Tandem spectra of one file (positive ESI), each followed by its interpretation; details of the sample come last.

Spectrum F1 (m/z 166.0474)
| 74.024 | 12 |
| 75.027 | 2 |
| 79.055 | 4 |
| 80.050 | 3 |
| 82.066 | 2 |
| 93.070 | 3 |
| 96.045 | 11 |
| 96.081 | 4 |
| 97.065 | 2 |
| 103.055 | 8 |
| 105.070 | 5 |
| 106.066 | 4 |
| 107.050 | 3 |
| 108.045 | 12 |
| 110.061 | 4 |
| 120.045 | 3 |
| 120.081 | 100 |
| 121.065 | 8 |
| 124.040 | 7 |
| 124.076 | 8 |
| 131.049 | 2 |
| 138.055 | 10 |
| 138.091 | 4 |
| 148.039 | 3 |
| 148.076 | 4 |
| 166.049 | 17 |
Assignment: Best ion formula, uncertain: C8H8NO3+. Retention 4.4 min.

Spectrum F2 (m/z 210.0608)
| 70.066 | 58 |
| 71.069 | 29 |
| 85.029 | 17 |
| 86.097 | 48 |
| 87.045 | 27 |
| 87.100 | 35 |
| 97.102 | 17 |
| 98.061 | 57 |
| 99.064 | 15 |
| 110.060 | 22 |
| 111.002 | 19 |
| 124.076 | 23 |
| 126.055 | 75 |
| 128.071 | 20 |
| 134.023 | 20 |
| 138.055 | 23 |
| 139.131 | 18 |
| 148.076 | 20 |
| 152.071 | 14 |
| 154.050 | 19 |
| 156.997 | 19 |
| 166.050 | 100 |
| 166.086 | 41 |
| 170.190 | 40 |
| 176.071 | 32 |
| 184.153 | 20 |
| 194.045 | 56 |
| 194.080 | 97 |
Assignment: Composition C6H12NO7+; not identified further. A better scan would help confirm this. Some main peaks are unassigned, so the spectrum may be mixed. Retention 4.4 min.

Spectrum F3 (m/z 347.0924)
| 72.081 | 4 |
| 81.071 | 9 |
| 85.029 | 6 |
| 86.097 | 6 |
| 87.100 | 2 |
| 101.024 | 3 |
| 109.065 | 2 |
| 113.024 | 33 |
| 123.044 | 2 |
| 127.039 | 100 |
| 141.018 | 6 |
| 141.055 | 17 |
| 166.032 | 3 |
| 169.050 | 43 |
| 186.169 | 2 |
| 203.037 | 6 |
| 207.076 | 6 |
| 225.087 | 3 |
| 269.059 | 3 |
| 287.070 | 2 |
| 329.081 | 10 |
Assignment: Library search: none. Formula: undetermined. Low-mass fragments fit 141.055 C7H9O3+, 141.018 C6H5O4+, 127.039 C6H7O3+, 113.024 C5H5O3+, 86.097 C5H12N+, 85.029 C4H5O2+. Retention 4.4 min.

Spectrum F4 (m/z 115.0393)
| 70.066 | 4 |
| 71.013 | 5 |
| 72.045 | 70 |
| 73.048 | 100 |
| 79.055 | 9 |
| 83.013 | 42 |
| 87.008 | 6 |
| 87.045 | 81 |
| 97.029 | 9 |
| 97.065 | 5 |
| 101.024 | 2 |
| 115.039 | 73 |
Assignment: Best ion formula, uncertain: C5H7O3+. Possibly formed in the source. Retention 4.4 min.

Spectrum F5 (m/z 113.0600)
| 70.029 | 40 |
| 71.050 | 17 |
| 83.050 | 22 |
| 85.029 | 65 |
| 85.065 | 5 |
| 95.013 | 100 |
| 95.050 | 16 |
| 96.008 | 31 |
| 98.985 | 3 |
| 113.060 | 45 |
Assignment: Composition C6H9O2+; not identified further. Possibly formed in the source. Retention 4.4 min.

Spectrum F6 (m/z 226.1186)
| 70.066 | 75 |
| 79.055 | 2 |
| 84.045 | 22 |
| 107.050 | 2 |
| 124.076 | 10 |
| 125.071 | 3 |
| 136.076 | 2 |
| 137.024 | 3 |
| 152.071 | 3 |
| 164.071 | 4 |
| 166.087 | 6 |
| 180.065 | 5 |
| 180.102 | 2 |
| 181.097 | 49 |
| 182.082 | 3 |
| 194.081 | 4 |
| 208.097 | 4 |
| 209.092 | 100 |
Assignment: C10H16N3O3+; most likely C10H15N3O3 as [M+H]+. No structure assigned. Retention 4.5 min.
Peaks:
  70.066 = C4H8N+
  84.045 = C4H6NO+
  124.076 = C7H10NO+
  164.071 = C9H10NO2+ (loss of CH6N2O)
  166.087 = C9H12NO2+ (loss of CH4N2O)
  180.065 = C9H10NO3+ (loss of CH6N2)
  181.097 = C9H13N2O2+ (loss of CH3NO)
  209.092 = C10H13N2O3+ (loss of NH3)
Chance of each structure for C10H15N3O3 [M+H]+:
  NC(=O)CCC1NC(=O)C2CCCN2C1=O (in silico): 0.20
  NC(=O)C1CCC(=O)N2CCCC2C(=O)N1: 0.04
  NC(=O)C1CCCN1C(=O)C1CCC(=O)N1: 0.03
  not listed: 0.73

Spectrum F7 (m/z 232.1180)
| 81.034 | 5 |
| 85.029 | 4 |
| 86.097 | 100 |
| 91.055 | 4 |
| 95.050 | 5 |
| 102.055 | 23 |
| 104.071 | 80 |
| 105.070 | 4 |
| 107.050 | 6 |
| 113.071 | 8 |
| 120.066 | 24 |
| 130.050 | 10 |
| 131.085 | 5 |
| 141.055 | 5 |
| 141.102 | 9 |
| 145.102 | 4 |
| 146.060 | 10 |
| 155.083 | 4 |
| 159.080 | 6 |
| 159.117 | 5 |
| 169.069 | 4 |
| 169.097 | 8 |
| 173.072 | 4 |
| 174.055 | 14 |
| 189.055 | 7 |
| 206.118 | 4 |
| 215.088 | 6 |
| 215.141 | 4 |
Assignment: C10H18NO5+; most likely C10H17NO5 as [M+H]+. No structure assigned. Class: Carboxylic acids and derivatives. Retention 4.5 min.
Peaks:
  81.034 = C5H5O+
  86.097 = C5H12N+
  91.055 = C7H7+
  95.050 = C6H7O+
  102.055 = C4H8NO2+
  104.071 = C4H10NO2+
  107.050 = C7H7O+
  120.066 = C4H10NO3+
  130.050 = C5H8NO3+
  141.055 = C7H9O3+ (loss of C3H9NO2)
  146.060 = C9H8NO+ (loss of CH10O4)

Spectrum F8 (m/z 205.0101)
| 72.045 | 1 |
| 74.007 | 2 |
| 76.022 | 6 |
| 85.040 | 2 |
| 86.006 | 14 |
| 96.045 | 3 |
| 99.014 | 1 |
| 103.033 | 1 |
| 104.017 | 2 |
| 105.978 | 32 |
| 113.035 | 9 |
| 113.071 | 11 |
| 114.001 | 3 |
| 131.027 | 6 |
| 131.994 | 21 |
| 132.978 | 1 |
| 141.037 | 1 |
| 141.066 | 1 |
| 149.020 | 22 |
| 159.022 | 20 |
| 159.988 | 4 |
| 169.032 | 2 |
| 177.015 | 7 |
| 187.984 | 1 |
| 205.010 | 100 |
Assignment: Best ion formula, uncertain: C6H9N2O2S2+. Retention 4.6 min.
Peaks:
  72.045 = C3H6NO+
  74.007 = C2H4NS+
  76.022 = C2H6NS+
  85.040 = C3H5N2O+
  86.006 = C3H4NS+
  96.045 = C5H6NO+
  104.017 = C3H6NOS+
  105.978 = C2H4NS2+ (loss of C4H5NO2)
  113.035 = C4H5N2O2+ (loss of C2H4S2)
  113.071 = C5H9N2O+ (loss of COS2)
  114.001 = C4H4NOS+ (loss of C2H5NOS)
  131.027 = C4H7N2OS+ (loss of C2H2OS)
  131.994 = C4H6NS2+ (loss of C2H3NO2)
  149.020 = C4H9N2S2+ (loss of C2O2)
  159.022 = C5H7N2O2S+ (loss of CH2S)
  159.988 = C5H6NOS2+ (loss of CH3NO)
  177.015 = C5H9N2OS2+ (loss of CO)
  205.010 = C6H9N2O2S2+ (precursor)

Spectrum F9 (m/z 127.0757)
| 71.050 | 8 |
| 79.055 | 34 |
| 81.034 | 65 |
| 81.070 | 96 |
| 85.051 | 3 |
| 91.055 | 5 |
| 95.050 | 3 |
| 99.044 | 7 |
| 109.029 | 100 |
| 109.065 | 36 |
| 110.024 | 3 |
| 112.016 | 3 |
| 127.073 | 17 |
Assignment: C7H11O2+; most likely C7H10O2 as [M+H]+. No structure assigned. Retention 4.6 min.
Peaks:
  71.050 = C4H7O+ (loss of C3H4O)
  79.055 = C6H7+ (loss of CH4O2)
  81.034 = C5H5O+ (loss of C2H6O)
  81.070 = C6H9+ (loss of CH2O2)
  91.055 = C7H7+ (loss of 2 H2O)
  99.044 = C5H7O2+ (loss of C2H4)
  109.065 = C7H9O+ (loss of H2O)
Chance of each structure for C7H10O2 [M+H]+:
  2-(Ethoxymethyl)furan, CCOCc1ccco1: 0.34
  6-heptynoic acid, C#CCCCCC(=O)O: 0.08
  3-propylcyclobutane-1,2-dione, CCCC1CC(=O)C1=O: 0.03
  not listed: 0.55

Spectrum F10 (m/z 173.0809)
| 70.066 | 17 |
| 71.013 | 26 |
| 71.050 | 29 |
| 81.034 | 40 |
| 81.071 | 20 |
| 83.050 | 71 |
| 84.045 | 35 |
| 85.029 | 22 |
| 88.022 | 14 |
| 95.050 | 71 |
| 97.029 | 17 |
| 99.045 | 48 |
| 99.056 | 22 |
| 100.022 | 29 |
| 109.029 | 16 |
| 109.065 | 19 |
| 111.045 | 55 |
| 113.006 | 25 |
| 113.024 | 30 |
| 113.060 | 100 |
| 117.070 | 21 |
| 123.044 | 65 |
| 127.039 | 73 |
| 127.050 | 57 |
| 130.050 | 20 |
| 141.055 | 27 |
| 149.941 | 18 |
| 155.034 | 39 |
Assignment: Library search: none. Formula: undetermined. Precursor loses CH4O to 141.055, C2H6O to 127.039, C2H4O2 to 113.060, CH2O2 + H2O to 109.065. Low-mass fragments fit 141.055 C7H9O3+, 130.050 C5H8NO3+, 127.050 C5H7N2O2+, 127.039 C6H7O3+, 113.060 C6H9O2+, 113.024 C5H5O3+, 111.045 C6H7O2+, 109.065 C7H9O+, 99.056 C4H7N2O+, 99.045 C5H7O2+, 97.029 C5H5O2+, 95.050 C6H7O+, 85.029 C4H5O2+. Retention 4.6 min.

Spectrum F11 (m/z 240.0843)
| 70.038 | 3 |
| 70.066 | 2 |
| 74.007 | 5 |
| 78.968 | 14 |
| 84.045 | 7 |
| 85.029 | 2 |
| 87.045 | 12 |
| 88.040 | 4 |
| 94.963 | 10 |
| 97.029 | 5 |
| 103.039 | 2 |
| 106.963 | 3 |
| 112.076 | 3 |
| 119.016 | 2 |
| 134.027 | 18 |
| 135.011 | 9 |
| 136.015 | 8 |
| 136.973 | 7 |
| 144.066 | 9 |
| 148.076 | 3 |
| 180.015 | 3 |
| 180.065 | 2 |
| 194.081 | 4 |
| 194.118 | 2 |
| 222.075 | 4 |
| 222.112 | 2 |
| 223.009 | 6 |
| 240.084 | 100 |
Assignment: Best ion formula, uncertain: C9H15NNaO5+. Another ion of the same compound would help confirm this. Retention 4.6 min.

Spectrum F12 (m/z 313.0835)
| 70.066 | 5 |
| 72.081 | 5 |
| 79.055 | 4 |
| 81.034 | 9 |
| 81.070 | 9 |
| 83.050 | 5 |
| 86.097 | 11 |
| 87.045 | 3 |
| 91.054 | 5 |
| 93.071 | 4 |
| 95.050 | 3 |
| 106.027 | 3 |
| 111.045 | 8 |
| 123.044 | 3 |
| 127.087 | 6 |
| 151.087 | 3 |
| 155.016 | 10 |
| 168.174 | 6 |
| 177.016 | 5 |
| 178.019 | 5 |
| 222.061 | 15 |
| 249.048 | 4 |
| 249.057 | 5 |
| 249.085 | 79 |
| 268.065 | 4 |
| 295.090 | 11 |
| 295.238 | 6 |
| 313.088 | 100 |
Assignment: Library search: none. Formula: undetermined. Low-mass fragments fit 127.087 C6H11N2O+, 111.045 C6H7O2+, 93.071 C7H9+, 91.054 C7H7+, 86.097 C5H12N+, 81.070 C6H9+. Retention 4.6 min.

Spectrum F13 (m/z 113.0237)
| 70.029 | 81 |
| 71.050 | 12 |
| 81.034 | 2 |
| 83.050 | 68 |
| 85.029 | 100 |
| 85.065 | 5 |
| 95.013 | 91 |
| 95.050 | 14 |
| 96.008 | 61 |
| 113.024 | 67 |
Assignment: Best ion formula, uncertain: C5H5O3+. Retention 4.6 min.

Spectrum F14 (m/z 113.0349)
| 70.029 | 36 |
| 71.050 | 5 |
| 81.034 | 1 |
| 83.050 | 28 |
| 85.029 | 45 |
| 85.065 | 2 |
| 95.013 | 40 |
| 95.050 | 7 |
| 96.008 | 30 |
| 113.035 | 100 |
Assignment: C4H5N2O2+; most likely C4H4N2O2 as [M+H]+. No structure assigned. Retention 4.6 min.

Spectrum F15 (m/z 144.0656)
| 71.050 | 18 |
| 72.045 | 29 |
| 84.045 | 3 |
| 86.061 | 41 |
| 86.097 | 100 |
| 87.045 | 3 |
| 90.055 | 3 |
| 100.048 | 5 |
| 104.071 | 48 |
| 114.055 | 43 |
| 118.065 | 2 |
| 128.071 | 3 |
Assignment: Composition C6H10NO3+; not identified further. A better scan would help confirm this. Retention 4.7 min.
Peaks:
  71.050 = C4H7O+ (loss of C2H3NO2)
  72.045 = C3H6NO+ (loss of C3H4O2)
  86.061 = C4H8NO+ (loss of C2H2O2)
  114.055 = C5H8NO2+ (loss of CH2O)

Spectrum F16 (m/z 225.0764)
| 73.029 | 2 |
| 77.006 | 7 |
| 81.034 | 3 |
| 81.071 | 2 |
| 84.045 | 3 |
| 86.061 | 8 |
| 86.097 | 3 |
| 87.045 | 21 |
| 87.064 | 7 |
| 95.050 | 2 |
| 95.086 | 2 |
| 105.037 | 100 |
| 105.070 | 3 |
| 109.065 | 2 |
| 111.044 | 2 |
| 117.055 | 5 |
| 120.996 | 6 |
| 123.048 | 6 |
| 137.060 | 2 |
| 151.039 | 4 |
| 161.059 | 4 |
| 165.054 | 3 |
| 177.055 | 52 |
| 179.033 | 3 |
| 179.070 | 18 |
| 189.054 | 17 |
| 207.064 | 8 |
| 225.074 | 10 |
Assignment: Best ion formula, uncertain: C11H13O5+. A better scan would help confirm this. Retention 4.7 min.
Peaks:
  87.045 = C4H7O2+
  117.055 = C5H9O3+
  161.059 = C10H9O2+ (loss of CH2O2 + H2O)
  177.055 = C10H9O3+ (loss of CH4O2)
  179.070 = C10H11O3+ (loss of CH2O2)
  189.054 = C11H9O3+ (loss of 2 H2O)
  225.074 = C11H13O5+ (precursor)

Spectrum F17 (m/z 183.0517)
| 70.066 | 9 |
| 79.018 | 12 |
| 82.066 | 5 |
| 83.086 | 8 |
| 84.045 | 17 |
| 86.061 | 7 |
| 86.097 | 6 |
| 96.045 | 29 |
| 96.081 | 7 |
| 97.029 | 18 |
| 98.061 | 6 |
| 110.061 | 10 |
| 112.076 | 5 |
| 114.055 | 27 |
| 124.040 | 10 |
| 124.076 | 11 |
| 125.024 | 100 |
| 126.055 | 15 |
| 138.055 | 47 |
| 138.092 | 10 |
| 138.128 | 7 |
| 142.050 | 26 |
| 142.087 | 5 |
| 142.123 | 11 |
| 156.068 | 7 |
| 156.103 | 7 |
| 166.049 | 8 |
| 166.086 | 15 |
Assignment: Best ion formula, uncertain: C6H7N4O3+. A better scan would help confirm this. Retention 4.7 min.

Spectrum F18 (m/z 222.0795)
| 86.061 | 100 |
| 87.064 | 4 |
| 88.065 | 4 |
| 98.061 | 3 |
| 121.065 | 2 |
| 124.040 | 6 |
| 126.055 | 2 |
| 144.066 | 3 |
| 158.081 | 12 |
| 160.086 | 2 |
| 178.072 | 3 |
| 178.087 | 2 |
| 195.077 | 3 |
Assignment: Best ion formula, uncertain: C8H16NO4S+. Retention 4.7 min.
Peaks:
  86.061 = C4H8NO+
  124.040 = C6H6NO2+ (loss of C2H10O2S)
  158.081 = C7H12NO3+ (loss of CH4OS)

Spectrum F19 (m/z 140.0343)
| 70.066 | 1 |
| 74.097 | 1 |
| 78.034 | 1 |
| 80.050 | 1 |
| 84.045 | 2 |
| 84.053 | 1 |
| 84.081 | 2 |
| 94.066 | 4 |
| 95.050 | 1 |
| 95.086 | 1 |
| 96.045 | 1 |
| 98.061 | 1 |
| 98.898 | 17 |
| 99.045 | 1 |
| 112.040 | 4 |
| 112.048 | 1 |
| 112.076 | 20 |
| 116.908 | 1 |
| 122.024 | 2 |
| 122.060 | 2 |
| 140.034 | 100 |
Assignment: Best ion formula, uncertain: C6H6NO3+. Retention 4.7 min.

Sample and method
Species named by the depositors: Streptomyces
MS platform: Q Exactive
Extract: methanol
Genotype: wild type
Data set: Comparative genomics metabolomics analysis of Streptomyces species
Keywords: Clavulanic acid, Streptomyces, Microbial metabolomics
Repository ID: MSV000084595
